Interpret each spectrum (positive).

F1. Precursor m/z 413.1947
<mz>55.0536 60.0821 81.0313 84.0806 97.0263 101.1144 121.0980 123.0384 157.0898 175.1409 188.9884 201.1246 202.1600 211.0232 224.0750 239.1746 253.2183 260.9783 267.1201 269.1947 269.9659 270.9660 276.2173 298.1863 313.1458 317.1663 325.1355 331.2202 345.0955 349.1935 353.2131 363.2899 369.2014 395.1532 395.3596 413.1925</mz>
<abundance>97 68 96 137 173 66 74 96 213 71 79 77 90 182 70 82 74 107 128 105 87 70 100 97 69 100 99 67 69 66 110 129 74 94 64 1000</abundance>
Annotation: By mass alone: 84.0806 C5H10N+, 55.0536 C4H7+. Commonly read as 84.0806 (lysine or pipecolate immonium), though other structures fit.

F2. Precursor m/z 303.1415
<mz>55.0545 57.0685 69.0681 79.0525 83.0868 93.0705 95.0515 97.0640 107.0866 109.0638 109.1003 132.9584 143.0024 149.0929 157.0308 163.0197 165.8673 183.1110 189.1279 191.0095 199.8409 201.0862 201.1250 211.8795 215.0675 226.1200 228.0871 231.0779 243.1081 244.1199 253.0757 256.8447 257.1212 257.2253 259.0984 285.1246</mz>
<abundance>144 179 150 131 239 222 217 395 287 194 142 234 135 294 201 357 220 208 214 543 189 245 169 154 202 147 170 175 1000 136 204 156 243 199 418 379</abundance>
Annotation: By mass alone: 107.0866 C8H11+, 93.0705 C7H9+, 55.0545 C4H7+.

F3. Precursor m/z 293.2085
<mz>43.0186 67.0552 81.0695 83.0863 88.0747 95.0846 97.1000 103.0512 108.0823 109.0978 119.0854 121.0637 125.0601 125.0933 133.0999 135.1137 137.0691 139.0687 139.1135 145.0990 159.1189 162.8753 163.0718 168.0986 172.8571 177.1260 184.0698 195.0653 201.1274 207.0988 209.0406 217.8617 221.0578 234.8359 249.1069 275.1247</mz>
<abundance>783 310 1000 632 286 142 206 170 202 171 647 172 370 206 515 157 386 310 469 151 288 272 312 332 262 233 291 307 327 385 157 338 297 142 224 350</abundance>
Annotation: By mass alone: 97.1000 C7H13+, 88.0747 C4H10NO+, 83.0863 C6H11+, 81.0695 C6H9+, 67.0552 C5H7+, 43.0186 C2H3O+.

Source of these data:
Source: Homo sapiens
Instrument: 6545 Q-TOF LC/MS
Study: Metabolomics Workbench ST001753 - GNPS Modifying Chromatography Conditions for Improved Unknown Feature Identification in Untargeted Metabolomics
Tags: GNPS
